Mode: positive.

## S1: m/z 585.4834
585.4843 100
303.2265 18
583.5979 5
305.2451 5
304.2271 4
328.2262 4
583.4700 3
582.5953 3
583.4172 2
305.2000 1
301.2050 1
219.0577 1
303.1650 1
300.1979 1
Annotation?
Best ion formula, uncertain: C38H65O4+. Another ion of the same compound would help confirm this. Eluted at 588 s.

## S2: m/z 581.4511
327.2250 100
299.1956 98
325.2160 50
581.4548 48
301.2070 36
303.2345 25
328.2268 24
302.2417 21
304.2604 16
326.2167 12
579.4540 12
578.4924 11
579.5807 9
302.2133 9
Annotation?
Best ion formula, uncertain: C36H62NaO4+. A better scan would help confirm this. Eluted at 590 s.

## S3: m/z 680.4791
551.3282 100 C34H48O4P+
495.2557 91
607.3957 73
496.2625 35 C29H39NO4P+
663.4536 32 C42H64O4P+ (loss of NH3)
552.3250 26 C33H47NO4P+
439.2057 23 C26H32O4P+
608.3937 20
664.4484 17 C41H63NO4P+ (loss of CH4)
495.1921 16
553.3343 12
326.2157 10
383.1477 9
609.4140 9
What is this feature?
Best ion formula, uncertain: C42H67NO4P+. Class: Organic phosphoric acids and derivatives. (p = 0.75). Eluted at 595 s.

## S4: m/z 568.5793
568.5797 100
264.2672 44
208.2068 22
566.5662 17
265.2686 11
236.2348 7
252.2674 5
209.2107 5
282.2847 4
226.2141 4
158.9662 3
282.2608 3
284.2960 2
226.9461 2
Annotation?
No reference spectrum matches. Formula candidates: C40H74N+, score 0.73. Assuming C40H74N+: fragments: 264.2672 C18H34N+, 252.2674 C17H34N+, 236.2348 C16H30N+, 208.2068 C14H26N+. Eluted at 604 s.

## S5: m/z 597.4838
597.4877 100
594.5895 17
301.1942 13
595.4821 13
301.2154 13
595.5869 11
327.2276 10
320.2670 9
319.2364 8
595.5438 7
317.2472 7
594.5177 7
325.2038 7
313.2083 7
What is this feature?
Best ion formula, uncertain: C37H66NaO4+. A better scan would help confirm this. Eluted at 609 s.

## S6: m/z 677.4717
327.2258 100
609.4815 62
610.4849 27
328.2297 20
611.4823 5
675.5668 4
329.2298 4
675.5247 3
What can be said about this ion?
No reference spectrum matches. Formula candidates: C36H70O9P+, score 0.18. Eluted at 614 s.

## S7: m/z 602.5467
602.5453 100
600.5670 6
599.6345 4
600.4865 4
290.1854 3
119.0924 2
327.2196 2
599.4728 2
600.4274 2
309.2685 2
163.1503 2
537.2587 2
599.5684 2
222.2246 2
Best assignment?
The ion is C37H73NNaO3+. Another ion of the same compound would help confirm this. Eluted at 616 s.

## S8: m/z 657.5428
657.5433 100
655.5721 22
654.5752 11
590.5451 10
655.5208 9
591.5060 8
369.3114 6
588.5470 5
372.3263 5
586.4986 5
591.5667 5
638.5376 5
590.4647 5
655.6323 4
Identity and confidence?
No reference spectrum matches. No formula scored well. Eluted at 621 s.

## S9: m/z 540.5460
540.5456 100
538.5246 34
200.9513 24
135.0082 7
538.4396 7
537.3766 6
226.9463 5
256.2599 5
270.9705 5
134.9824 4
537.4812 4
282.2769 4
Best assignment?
Reads as inorganic or metal-containing ion. (p = 0.80). Eluted at 626 s.

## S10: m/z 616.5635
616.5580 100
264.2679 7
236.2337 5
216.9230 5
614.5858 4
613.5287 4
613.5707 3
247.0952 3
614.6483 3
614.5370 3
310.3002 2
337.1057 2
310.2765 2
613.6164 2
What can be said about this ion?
Best ion formula, uncertain: C40H74NO3+. A better scan would help confirm this. Eluted at 635 s.

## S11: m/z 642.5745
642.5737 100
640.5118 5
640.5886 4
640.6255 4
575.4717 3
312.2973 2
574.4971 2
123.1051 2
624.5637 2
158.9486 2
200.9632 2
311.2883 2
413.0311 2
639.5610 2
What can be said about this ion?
Best ion formula, uncertain: C42H76NO3+. A better scan would help confirm this. Eluted at 637 s.

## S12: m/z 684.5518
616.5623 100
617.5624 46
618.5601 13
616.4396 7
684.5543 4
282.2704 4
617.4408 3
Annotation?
Reads as inorganic or metal-containing ion. (p = 0.80). Eluted at 637 s.

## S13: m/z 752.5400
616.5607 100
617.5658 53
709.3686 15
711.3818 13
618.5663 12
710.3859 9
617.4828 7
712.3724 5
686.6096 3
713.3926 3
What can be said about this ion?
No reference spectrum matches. Formula candidates: C39H79NO10P+, score 0.20. Eluted at 639 s.

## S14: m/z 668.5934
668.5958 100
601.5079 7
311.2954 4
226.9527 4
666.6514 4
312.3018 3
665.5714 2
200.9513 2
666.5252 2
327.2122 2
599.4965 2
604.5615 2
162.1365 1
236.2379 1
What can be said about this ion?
Best ion formula, uncertain: C42H79NNaO3+. Another ion of the same compound would help confirm this. Eluted at 640 s.

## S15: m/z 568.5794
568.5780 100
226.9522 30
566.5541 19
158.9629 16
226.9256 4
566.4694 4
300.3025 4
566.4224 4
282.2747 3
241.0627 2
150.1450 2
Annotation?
Reads as inorganic or metal-containing ion. (p = 0.80). Eluted at 641 s.

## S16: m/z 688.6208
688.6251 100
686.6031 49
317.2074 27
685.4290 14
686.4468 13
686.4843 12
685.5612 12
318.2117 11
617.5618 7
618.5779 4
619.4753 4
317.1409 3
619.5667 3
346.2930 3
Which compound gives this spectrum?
Reads as inorganic or metal-containing ion. A better scan would help confirm this. (p = 0.77). Eluted at 654 s.

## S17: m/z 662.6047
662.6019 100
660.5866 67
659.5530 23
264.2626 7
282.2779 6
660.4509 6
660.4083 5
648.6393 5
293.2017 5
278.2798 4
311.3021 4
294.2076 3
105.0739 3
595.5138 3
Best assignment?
Reads as inorganic or metal-containing ion. (p = 0.80). Eluted at 659 s.

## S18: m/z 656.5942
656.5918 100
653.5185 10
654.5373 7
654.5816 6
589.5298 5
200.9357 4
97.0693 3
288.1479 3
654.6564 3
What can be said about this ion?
The ion is C41H79NNaO3+. Another ion of the same compound would help confirm this. Eluted at 663 s.

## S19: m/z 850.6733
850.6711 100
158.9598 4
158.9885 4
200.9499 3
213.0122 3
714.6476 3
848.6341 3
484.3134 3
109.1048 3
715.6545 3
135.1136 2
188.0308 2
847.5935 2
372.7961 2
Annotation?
Best ion formula, uncertain: C50H93NO7P+. A better scan would help confirm this. Eluted at 663 s.

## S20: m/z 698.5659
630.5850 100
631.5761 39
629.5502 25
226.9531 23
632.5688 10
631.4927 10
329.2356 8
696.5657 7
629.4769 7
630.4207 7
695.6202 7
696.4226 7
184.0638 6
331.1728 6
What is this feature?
Reads as inorganic or metal-containing ion. (p = 0.80). Eluted at 666 s.

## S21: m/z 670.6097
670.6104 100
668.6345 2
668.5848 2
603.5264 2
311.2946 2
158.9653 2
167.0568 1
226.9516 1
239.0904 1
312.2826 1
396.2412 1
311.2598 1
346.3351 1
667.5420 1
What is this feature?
Reads as inorganic or metal-containing ion. A better scan would help confirm this. (p = 0.76). Eluted at 686 s.

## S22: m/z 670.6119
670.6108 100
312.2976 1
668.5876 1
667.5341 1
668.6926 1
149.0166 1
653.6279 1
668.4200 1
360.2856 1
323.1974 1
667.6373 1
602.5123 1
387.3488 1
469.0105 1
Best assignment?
Best ion formula, uncertain: C42H81NNaO3+. Another ion of the same compound would help confirm this. Eluted at 687 s.

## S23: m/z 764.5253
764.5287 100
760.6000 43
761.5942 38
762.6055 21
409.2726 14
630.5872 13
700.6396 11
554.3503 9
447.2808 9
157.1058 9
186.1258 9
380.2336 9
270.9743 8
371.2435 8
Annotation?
Best ion formula, uncertain: C43H75NO8P+. A better scan would help confirm this. Eluted at 687 s.

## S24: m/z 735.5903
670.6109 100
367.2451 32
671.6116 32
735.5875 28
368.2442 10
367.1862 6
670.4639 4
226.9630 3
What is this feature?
Best ion formula, uncertain: C46H80NaO5+. A better scan would help confirm this. Eluted at 694 s.

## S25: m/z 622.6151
264.2671 100 C18H34N+
265.2713 18
282.2793 16 C18H36NO+
252.2608 9
236.2348 8 C16H30N+
540.0069 7
342.3181 4
Identity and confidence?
Tentatively the lipid Cer 40:1;O2 (C40H79NO3, [M+H]+). A better scan would help confirm this. (p = 0.68). Eluted at 696 s.

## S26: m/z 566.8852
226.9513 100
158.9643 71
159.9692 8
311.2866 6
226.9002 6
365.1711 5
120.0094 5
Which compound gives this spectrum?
Reads as inorganic or metal-containing ion. (p = 0.80). Eluted at 705 s.

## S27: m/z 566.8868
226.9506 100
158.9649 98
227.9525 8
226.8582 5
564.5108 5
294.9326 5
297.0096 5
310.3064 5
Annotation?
Reads as inorganic or metal-containing ion. (p = 0.80). Eluted at 708 s.

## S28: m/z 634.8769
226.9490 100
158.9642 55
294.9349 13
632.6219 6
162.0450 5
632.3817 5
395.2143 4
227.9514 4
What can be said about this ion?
Reads as inorganic or metal-containing ion. (p = 0.80). Eluted at 708 s.

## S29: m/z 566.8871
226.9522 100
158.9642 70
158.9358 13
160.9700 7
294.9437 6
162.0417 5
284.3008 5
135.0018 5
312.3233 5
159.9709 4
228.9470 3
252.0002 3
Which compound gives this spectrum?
Reads as inorganic or metal-containing ion. (p = 0.80). Eluted at 710 s.

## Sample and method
Source given for the study: animalia
MS platform: maXis
Preparation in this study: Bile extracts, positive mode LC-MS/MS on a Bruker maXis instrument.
Material: bile
Method: positive mode LC-MS/MS, maXis
Dataset: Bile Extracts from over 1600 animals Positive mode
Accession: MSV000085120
